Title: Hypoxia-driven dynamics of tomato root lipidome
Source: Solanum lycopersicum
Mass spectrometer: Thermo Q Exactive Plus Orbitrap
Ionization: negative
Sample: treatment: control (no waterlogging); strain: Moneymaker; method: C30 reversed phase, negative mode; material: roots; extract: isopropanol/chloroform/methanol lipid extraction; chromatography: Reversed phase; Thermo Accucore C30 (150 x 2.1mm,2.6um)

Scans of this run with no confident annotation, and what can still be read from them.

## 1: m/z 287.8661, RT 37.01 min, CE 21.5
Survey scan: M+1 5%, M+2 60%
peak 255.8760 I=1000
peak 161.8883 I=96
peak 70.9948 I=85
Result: Reads as inorganic or metal-containing ion. Confidence 0.80.

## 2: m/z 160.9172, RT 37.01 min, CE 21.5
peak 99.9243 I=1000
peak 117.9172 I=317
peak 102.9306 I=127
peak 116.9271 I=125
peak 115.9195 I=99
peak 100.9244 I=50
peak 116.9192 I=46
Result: Reads as inorganic or metal-containing ion. Confidence 0.80. The spectrum may be mixed.

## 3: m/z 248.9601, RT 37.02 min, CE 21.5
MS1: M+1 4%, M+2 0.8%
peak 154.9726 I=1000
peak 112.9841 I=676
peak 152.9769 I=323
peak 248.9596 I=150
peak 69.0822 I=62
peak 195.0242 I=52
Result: Reads as inorganic or metal-containing ion. Confidence 0.80.

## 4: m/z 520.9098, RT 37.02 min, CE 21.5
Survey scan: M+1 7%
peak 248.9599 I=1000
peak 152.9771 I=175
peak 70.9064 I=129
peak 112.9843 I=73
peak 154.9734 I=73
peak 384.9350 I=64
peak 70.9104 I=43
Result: Reads as inorganic or metal-containing ion. Confidence 0.80.

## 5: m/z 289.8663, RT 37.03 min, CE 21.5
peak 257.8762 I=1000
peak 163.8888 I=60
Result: Reads as inorganic or metal-containing ion. This scan alone may not settle the call. Confidence 0.78.

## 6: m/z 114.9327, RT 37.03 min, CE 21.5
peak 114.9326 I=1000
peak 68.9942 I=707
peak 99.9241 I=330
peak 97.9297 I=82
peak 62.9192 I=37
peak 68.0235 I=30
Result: Reads as inorganic or metal-containing ion. This scan alone may not settle the call. Confidence 0.78. The spectrum may be mixed.

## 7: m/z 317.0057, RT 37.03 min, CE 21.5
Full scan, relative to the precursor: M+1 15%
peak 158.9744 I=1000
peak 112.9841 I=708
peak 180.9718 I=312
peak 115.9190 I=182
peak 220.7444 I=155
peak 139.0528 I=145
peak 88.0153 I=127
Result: Reads as inorganic or metal-containing ion. Confidence 0.80.

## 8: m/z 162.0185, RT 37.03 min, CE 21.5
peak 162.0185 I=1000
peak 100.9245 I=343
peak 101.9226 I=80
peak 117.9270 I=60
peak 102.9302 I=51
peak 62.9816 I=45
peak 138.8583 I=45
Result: Reads as inorganic or metal-containing ion. Confidence 0.80. The spectrum may be mixed.

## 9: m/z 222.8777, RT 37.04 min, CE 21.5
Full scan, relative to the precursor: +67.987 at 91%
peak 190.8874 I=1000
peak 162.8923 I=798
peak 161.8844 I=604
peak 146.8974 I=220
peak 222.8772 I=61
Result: Reads as inorganic or metal-containing ion. Confidence 0.80.

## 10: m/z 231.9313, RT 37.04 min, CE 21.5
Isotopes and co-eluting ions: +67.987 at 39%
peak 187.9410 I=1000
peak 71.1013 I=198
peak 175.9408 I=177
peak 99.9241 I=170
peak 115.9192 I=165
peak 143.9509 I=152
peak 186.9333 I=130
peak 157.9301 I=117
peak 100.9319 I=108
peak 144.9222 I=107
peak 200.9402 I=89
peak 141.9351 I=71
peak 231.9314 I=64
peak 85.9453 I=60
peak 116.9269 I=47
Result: Reads as inorganic or metal-containing ion. Confidence 0.80.

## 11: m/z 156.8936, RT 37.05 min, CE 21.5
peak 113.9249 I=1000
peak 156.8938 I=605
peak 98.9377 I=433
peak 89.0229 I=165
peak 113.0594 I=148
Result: Reads as inorganic or metal-containing ion. Confidence 0.80. The spectrum may be mixed.

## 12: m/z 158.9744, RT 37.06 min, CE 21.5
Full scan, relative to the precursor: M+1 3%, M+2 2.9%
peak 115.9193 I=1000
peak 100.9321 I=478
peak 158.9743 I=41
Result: Reads as inorganic or metal-containing ion. Confidence 0.80.

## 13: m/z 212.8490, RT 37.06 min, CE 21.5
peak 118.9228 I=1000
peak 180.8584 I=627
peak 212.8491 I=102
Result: Reads as inorganic or metal-containing ion. Confidence 0.80. The spectrum may be mixed.

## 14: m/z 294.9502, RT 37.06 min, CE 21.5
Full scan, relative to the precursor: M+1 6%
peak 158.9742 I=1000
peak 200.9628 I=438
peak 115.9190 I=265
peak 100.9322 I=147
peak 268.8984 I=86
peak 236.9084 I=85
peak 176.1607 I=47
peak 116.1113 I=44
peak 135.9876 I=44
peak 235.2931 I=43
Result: Reads as inorganic or metal-containing ion. Confidence 0.80.

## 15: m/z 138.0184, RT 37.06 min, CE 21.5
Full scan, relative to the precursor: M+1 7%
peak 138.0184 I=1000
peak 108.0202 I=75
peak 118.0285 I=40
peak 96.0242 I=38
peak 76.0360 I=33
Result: Reads as inorganic or metal-containing ion. This scan alone may not settle the call. Confidence 0.78.

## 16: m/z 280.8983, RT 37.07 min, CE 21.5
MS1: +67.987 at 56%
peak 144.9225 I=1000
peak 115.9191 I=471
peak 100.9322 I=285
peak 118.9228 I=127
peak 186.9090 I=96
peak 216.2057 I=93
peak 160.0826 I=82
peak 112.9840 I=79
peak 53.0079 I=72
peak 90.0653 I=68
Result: Reads as inorganic or metal-containing ion. Confidence 0.80.

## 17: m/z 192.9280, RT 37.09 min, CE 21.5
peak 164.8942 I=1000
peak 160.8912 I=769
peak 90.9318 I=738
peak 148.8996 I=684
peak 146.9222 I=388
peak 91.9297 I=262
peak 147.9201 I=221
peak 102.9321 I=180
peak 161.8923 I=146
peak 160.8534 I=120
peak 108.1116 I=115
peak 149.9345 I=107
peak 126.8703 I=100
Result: Reads as inorganic or metal-containing ion. Confidence 0.80. The spectrum may be mixed.

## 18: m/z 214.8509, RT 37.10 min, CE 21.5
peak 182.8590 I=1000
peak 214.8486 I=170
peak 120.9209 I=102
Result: Reads as inorganic or metal-containing ion. Confidence 0.65. The spectrum may be mixed.

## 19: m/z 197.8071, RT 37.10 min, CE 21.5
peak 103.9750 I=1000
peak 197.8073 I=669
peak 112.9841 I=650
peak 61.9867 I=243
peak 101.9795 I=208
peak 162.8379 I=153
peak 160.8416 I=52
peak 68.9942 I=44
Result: Reads as inorganic or metal-containing ion. Confidence 0.80. The spectrum may be mixed.

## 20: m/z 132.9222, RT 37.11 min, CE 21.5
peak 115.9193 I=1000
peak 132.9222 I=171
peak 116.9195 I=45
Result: Reads as inorganic or metal-containing ion. This scan alone may not settle the call. Confidence 0.78.

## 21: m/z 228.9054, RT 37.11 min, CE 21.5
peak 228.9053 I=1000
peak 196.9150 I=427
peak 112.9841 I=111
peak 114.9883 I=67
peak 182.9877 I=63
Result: Reads as inorganic or metal-containing ion. Confidence 0.80.

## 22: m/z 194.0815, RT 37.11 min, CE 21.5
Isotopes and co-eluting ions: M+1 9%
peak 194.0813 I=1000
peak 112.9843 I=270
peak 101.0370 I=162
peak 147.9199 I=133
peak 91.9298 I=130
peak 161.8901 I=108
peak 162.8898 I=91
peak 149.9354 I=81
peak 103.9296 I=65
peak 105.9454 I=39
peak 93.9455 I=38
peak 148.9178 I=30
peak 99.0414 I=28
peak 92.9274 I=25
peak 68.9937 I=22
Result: Reads as inorganic or metal-containing ion. This scan alone may not settle the call. Confidence 0.78.

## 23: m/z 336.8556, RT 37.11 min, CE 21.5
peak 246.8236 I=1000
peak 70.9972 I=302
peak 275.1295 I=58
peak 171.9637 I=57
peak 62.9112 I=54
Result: Reads as inorganic or metal-containing ion. Confidence 0.65.

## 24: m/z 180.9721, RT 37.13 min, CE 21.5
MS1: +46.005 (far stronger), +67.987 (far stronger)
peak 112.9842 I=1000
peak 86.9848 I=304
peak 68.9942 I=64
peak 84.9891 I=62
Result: Reads as inorganic or metal-containing ion. Confidence 0.80.

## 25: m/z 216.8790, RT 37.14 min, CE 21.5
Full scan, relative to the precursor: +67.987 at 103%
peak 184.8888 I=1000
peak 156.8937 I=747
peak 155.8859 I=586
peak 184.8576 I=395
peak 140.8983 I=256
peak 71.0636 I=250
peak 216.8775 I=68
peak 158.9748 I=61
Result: Reads as inorganic or metal-containing ion. Confidence 0.80.
